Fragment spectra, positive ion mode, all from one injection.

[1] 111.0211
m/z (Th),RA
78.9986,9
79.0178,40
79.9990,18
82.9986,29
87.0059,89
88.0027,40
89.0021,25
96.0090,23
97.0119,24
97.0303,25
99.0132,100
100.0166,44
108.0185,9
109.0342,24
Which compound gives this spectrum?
Small ions: 96.0090 C4H2NO2+. RT 6.2 min.

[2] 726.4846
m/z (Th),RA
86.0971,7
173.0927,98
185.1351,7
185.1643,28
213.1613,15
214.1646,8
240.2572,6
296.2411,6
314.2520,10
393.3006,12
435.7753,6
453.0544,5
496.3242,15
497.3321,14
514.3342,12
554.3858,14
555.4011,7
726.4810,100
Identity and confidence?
Small ions: 173.0927 C7H13N2O3+, 86.0971 C5H12N+. RT 8.0 min.

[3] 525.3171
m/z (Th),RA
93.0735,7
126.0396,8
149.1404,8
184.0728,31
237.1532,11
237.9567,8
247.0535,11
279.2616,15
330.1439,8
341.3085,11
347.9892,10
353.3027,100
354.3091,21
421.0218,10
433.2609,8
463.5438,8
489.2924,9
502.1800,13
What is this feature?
Small ions: 149.1404 C5H17N4O+. RT 9.1 min.

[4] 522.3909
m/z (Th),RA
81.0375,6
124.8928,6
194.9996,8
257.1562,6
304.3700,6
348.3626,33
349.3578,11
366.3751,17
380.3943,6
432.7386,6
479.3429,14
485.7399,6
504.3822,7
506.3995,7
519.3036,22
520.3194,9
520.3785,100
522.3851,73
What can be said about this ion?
Formula candidates: C27H57NO6P+ (42% of fragment height). Top candidate: [M+H]+ of C27H56NO6P. Assuming C27H57NO6P+: peaks explained: 504.3822 C27H55NO5P+, 366.3751 C24H48NO+, 348.3626 C24H46N+. RT 9.7 min.

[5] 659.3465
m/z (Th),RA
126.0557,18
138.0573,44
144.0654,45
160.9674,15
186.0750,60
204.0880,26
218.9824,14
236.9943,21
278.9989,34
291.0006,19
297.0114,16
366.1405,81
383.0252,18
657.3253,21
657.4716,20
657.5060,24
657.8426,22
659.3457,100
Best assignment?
Small ions: 144.0654 C6H10NO3+, 126.0557 C6H8NO2+. RT 10.6 min.

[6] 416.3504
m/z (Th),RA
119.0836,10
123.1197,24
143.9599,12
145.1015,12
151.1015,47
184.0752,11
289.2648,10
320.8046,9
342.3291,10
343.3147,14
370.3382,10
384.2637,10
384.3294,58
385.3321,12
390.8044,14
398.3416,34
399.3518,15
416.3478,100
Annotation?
Mass differences fit H2O to 398.3416. Small ions: 145.1015 C11H13+. RT 11.0 min.

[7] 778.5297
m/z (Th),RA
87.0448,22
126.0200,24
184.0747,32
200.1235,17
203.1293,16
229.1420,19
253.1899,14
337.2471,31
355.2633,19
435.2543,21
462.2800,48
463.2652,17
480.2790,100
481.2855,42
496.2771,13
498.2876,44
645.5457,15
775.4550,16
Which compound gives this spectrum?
Small ions: 87.0448 C4H7O2+. RT 12.6 min.

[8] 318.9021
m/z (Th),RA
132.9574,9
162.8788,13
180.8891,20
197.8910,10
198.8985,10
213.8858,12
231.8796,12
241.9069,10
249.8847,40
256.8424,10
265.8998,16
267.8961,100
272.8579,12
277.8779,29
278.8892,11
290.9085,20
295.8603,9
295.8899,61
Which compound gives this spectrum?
Reads as inorganic or metal-containing ion. (p = 0.65). RT 15.0 min.

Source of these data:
Species: Mus musculus
Acquired on: maXis
Run details: time: 11 months; genotype: wild type; method: reverse phase C18, ESI positive, maXis Impact HD; extract: ethanol-water (9:1); antibiotics: none; strain: C57Bl/6; material: feces; health: NASH, obesity, HCC; treatment: high-fat diet
Study: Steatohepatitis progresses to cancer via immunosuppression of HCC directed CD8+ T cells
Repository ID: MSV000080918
